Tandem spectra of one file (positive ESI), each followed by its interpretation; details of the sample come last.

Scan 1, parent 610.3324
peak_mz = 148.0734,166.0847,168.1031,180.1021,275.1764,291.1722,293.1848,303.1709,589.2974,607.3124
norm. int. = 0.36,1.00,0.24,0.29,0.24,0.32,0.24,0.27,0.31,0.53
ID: C33H45N4O7+; most likely C33H44N4O7 as [M+H]+. No structure assigned. The selected precursor is its M+1 isotope peak. Confidence 0.71. tR 4.2 min.

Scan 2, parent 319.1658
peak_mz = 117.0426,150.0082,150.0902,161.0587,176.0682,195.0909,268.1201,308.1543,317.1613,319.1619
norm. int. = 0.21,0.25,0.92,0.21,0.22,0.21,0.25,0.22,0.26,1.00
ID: Ion formula probably C17H23N2O4+. A better scan would help confirm this. tR 3.0 min.

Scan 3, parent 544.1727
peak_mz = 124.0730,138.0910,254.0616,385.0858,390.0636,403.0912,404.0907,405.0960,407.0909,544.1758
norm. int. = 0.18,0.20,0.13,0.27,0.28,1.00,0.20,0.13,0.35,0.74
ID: Fragments with one fitting formula: 138.0910 C8H12NO+. tR 2.6 min.

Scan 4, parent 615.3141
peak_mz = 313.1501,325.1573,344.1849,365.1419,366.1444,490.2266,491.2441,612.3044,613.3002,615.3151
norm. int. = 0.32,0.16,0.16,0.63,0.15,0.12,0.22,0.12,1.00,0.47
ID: C33H44N4NaO6+; most likely C33H44N4O6 as [M+Na]+. No structure assigned. Likely class: Tetrapyrroles and derivatives. This ion alone may not settle the call. Confidence 0.82. tR 3.8 min.
Peak formulas, by exact mass: 313.1501: C16H22N2NaO3+; 325.1573: C24H21O+; 490.2266: C26H33N3NaO5+; 615.3151: C33H44N4NaO6+ (precursor)

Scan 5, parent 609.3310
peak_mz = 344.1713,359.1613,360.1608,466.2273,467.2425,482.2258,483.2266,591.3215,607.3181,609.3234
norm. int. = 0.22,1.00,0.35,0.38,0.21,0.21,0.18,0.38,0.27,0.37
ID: C33H45N4O7+; most likely C33H44N4O7 as [M+H]+. No structure assigned. Likely class: Tetrapyrroles and derivatives. A better scan would help confirm this. Confidence 0.92. tR 3.5 min.
Peak formulas, by exact mass: 344.1713: C22H22N3O+; 359.1613: C24H23O3+; 360.1608: C14H24N4O7+•; 466.2273: C26H32N3O5+; 467.2425: C31H33NO3+•; 483.2266: C30H31N2O4+

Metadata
Sample origin: Homo sapiens
Instrument: maXis impact HD
Study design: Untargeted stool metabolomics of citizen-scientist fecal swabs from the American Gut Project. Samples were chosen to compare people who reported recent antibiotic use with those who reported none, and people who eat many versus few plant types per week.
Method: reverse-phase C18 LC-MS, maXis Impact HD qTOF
Extract: 90% ethanol-water
Material: stool (fecal swab)
Data set: American Gut Phase 1 - Metabolomics
Keywords: human, stool, fecal, metabolome
